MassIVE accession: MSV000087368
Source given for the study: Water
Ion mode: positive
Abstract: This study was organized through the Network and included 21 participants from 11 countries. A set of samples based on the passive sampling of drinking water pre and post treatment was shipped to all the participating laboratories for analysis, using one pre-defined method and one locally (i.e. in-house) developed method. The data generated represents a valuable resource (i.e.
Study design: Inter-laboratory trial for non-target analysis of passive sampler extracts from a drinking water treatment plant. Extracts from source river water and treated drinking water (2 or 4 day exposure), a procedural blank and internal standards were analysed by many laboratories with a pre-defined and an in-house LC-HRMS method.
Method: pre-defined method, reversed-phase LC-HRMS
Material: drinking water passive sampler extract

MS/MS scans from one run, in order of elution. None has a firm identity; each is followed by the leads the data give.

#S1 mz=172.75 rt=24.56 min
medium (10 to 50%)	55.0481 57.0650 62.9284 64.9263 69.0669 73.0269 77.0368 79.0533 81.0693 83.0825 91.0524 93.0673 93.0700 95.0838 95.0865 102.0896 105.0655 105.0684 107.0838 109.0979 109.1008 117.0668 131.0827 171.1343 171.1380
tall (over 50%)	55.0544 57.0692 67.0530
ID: No formula scored well. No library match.

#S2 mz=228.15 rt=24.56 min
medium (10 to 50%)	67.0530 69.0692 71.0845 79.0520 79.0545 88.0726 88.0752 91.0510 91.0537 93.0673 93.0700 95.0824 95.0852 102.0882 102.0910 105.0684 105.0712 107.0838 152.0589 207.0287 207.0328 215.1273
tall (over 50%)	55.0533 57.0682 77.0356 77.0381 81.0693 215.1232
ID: By mass alone: 95.0852 C7H11+, 93.0700 C7H9+, 79.0545 C6H7+. No formula scored well. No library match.

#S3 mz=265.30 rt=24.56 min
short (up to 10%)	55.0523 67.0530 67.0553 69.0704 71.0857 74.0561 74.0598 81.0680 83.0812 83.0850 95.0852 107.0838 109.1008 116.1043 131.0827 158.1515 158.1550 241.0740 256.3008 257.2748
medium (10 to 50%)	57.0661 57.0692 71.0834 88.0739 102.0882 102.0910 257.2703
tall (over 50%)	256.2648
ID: No formula scored well. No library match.

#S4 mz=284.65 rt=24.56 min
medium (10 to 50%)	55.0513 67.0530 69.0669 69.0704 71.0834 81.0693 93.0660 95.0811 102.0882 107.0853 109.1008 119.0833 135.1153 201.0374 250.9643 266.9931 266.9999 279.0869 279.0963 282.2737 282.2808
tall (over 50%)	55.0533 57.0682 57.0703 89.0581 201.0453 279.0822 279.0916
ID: By mass alone: 69.0704 C5H9+, 57.0703 C4H9+. No formula scored well. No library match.

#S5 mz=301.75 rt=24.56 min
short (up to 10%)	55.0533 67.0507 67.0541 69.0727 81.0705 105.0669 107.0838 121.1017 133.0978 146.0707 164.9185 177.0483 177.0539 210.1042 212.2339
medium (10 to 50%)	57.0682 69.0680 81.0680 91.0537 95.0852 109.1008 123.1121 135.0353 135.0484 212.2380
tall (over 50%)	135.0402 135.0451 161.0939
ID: By mass alone: 95.0852 C7H11+, 67.0541 C5H7+. No formula scored well. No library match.

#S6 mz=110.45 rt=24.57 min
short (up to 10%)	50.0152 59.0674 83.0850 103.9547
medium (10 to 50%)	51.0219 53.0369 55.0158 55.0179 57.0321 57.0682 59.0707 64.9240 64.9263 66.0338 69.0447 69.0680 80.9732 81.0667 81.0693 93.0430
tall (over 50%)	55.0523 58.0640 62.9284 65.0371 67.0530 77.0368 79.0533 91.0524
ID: No formula scored well. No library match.

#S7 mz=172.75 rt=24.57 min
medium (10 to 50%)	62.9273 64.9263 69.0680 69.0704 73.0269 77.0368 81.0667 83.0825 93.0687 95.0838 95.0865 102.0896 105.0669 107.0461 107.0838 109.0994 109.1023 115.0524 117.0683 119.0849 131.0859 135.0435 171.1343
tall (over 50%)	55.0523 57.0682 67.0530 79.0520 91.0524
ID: No formula scored well. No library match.

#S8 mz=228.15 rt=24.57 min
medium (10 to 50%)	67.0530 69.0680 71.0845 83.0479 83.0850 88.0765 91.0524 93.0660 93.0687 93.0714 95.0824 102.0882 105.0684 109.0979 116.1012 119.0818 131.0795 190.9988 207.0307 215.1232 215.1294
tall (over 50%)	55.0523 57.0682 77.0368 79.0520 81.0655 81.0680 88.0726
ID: No formula scored well. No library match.

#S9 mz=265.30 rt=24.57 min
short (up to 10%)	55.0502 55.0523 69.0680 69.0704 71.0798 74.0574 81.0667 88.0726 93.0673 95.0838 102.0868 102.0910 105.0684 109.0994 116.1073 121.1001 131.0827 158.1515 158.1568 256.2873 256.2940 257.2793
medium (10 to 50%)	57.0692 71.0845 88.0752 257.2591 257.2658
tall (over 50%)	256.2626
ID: No formula scored well. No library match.

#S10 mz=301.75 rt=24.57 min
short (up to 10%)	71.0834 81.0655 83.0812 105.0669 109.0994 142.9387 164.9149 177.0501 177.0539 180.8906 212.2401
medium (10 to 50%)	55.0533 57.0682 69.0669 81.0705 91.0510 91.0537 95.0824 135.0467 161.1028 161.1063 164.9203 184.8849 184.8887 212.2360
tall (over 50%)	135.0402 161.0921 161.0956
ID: No formula scored well. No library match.

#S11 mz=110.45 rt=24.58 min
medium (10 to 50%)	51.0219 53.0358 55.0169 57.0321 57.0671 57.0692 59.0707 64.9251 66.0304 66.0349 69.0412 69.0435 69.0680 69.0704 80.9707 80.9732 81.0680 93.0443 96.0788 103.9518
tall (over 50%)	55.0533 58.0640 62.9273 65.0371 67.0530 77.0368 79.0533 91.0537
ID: No formula scored well. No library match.

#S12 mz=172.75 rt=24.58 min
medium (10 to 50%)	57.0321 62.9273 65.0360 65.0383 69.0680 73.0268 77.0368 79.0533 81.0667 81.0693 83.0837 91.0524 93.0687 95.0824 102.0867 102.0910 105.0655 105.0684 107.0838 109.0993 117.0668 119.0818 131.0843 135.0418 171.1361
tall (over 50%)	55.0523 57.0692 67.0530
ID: No formula scored well. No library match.

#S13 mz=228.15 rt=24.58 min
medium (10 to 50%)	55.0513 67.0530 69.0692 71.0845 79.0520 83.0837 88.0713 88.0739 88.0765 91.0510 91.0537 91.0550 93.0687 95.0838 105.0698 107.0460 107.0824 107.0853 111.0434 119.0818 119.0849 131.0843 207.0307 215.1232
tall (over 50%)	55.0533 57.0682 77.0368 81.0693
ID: By mass alone: 107.0853 C8H11+, 105.0698 C8H9+. No formula scored well. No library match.

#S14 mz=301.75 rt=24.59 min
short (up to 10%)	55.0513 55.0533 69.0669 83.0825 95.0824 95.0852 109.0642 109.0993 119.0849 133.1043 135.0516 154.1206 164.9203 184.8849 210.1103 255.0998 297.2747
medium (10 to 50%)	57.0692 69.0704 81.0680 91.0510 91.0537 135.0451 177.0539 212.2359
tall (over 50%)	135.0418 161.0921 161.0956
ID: By mass alone: 95.0852 C7H11+, 69.0704 C5H9+. No formula scored well. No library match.

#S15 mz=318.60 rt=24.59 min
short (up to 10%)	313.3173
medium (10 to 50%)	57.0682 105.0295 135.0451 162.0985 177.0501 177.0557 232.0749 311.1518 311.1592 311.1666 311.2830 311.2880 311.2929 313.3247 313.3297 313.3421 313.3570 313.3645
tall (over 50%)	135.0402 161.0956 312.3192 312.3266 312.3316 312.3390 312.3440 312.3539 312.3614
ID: No formula scored well. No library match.

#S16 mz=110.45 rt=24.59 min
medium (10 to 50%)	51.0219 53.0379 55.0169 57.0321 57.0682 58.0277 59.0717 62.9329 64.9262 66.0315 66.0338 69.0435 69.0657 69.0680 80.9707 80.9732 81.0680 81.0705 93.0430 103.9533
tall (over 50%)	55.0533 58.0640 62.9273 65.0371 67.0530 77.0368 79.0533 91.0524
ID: No formula scored well. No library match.

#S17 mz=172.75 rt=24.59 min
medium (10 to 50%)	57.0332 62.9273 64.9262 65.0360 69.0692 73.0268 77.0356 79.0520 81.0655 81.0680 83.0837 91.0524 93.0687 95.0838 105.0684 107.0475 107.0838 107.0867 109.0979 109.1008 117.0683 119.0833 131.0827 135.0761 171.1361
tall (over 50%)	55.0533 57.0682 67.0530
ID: No formula scored well. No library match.

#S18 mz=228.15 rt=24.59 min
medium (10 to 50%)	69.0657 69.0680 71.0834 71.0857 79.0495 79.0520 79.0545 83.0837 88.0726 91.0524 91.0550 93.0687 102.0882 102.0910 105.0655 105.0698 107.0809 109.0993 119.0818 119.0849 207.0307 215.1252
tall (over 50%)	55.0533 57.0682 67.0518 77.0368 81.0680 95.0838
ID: By mass alone: 105.0698 C8H9+, 79.0545 C6H7+, 71.0857 C5H11+. No formula scored well. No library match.

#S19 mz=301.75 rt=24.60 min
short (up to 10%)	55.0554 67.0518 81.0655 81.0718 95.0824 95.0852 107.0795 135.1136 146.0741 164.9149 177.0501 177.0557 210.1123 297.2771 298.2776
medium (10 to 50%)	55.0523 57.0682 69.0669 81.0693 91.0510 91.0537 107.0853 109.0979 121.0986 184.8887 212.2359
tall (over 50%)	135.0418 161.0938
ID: By mass alone: 95.0852 C7H11+. No formula scored well. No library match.
